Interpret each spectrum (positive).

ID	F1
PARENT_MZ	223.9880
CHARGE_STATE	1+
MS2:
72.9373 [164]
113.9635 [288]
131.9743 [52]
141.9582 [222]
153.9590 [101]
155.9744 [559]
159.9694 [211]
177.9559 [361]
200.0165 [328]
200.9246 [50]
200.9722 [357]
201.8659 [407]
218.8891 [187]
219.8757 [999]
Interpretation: Reads as inorganic or metal-containing ion. Confidence 0.80. Retention time: 14.3 min.

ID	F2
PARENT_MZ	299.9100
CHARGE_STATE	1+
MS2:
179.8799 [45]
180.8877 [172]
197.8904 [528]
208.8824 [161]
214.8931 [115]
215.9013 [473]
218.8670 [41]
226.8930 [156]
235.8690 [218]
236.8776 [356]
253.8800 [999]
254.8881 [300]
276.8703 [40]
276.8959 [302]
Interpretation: Reads as inorganic or metal-containing ion. Confidence 0.80. Retention time: 14.3 min.

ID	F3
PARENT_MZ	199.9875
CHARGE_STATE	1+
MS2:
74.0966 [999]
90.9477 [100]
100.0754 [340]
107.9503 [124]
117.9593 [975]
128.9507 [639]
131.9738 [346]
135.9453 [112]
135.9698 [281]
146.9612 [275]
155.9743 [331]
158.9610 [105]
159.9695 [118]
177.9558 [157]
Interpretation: Reads as inorganic or metal-containing ion. Confidence 0.80. Retention time: 14.3 min.

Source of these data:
Mass spectrometer: Q Exactive
Sample metadata: run type: blank
Data set: ABX 3D Mouse Plates 22-28
